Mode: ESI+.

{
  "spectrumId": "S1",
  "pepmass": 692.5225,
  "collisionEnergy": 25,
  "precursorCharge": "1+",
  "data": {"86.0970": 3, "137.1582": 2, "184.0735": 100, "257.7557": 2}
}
The ion is C37H75NO8P+. Class: Glycerophospholipids. Estimated probability 0.97. RT = 7.7 min.
Assigned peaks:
184.0735 C5H15NO4P+

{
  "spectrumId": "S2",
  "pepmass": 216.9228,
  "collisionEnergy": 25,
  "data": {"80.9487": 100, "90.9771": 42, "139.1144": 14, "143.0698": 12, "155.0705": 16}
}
Reads as salt cluster ion (C2H2O4ClNa4+). A better scan would help confirm this. Estimated probability 0.95. RT = 7.6 min

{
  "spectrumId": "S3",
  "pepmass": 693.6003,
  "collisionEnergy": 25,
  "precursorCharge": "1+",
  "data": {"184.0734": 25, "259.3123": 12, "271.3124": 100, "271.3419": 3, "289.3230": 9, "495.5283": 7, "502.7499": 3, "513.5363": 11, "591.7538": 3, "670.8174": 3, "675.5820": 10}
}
Candidate ion formulas, none certain: C38H81N2O8+ 0.08. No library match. RT = 7.9 min

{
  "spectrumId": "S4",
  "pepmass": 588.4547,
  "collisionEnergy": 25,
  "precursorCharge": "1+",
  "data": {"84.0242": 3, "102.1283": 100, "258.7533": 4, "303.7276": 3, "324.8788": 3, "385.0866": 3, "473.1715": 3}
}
Small ions: 102.1283 C6H16N+. Candidate ion formulas, none certain: C36H63NO3P+ 0.09. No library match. RT = 5.5 min

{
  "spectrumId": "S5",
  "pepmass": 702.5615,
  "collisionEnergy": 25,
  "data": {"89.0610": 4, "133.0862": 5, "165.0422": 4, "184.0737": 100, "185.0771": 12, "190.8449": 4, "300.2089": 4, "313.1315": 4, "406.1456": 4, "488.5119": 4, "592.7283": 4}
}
[M+H]+ of SM 34:2;O2, C39H77N2O6P. The selected precursor is its M+1 isotope peak. Estimated probability 0.91. RT = 7.3 min

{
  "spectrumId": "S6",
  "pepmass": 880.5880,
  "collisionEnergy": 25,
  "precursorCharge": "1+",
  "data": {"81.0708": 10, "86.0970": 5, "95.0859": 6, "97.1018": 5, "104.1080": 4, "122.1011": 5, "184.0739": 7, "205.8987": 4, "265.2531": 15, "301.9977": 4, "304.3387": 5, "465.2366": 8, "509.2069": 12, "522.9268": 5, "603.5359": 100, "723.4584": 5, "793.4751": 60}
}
Best ion formula, uncertain: C45H87NO13P+. Class: Glycerophospholipids. Estimated probability 0.90. RT = 8.1 min.
Assigned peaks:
603.5359 C39H71O4+
265.2531 C18H33O+
184.0739 C5H15NO4P+
97.1018 C7H13+
95.0859 C7H11+
81.0708 C6H9+

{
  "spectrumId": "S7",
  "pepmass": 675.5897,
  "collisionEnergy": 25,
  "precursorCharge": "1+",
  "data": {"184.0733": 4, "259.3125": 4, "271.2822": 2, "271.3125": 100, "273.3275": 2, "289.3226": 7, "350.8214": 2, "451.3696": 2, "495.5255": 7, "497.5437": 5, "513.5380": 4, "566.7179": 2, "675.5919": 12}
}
Candidate ion formulas, none certain: C38H79N2O7+ 0.14. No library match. RT = 7.9 min

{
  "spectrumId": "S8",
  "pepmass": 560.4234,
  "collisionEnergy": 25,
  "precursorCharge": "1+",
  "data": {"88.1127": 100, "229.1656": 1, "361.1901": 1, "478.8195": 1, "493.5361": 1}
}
Small ions: 88.1127 C5H14N+. Candidate ion formulas, none certain: C34H59NO3P+ 0.82. Top candidate: [M+H]+ of C34H58NO3P. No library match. RT = 4.9 min

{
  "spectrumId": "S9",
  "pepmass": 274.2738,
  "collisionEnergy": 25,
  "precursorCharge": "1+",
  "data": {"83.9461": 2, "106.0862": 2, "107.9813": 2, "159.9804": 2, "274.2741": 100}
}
Best ion formula, uncertain: C16H36NO2+. RT = 8.7 min

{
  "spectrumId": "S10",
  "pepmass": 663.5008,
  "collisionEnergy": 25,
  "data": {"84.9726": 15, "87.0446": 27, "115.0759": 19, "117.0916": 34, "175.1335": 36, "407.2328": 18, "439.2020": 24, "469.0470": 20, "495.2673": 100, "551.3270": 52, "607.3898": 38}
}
Small ions: 117.0916 C6H13O2+, 115.0759 C6H11O2+, 87.0446 C4H7O2+. No confident formula. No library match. The spectrum may be mixed. RT = 4.8 min

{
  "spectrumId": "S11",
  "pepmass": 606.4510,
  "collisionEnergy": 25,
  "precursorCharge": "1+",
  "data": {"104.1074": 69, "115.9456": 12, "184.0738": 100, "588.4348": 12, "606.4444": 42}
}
Tentatively the lipid LPC 24:1 (C32H64NO7P, [M+H]+). Estimated probability 0.60. RT = 5.4 min.
Assigned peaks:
184.0738 C5H15NO4P+
104.1074 C5H14NO+

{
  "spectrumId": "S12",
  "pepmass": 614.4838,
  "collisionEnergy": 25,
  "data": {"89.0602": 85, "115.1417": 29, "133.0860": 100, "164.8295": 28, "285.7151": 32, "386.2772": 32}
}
C31H68NO10+; most likely C31H64O10 as [M+NH4]+. No structure assigned. Estimated probability 0.72. RT = 6.5 min.
Assigned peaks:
133.0860 C6H13O3+
89.0602 C4H9O2+
Ranked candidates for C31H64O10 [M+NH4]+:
CCCCCCCCCCCCCOCCOCCOCCOCCOCCOCCOCCOCCOCCO, p=0.22
CCCCCCCOCCOCCOCCOCCOCCOCCOCCOCCOCCOCCCCCC, p=0.03
not listed, p=0.75

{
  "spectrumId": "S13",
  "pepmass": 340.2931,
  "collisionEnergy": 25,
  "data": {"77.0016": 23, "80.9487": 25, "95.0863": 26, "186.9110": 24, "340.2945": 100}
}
[M+H-H2O]+ of MG 18:1, C21H40O4. The selected precursor is its M+1 isotope peak. Estimated probability 0.91. RT = 6.6 min

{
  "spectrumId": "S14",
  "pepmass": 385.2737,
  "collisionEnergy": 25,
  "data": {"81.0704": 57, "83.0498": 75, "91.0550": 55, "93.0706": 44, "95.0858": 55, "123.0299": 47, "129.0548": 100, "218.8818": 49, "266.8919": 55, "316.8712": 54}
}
Best ion formula, uncertain: C25H37O3+. Estimated probability 0.71. The spectrum may be mixed. RT = 6.5 min.
Assigned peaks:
129.0548 C6H9O3+
95.0858 C7H11+
93.0706 C7H9+
91.0550 C7H7+
83.0498 C5H7O+
81.0704 C6H9+
Ranked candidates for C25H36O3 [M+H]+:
C=C(C)C(C)CC(C)CCC1OC(CCCOC(=O)c2ccccc2)CC1=C, p=0.11
not listed, p=0.89

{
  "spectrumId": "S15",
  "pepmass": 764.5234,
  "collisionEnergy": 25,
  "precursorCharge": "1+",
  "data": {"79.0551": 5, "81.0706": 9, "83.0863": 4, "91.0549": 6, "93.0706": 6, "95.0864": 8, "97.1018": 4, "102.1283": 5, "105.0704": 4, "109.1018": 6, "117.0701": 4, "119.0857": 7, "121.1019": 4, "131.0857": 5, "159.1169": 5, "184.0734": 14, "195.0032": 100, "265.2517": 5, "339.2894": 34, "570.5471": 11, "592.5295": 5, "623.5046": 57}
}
The ion is C43H75NO8P+. A better scan would help confirm this. RT = 8.0 min

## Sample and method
Species: Homo sapiens
Instrument: Thermo Q Exactive Orbitrap
Run details: blank or medium control
Extract: methanol-chloroform lipid extraction
Method: positive ion mode
Strain: RCC4
Material: renal cancer cells
Medium: DMEM with 10% fetal bovine serum
Genotype: control shRNA (shNC)
Data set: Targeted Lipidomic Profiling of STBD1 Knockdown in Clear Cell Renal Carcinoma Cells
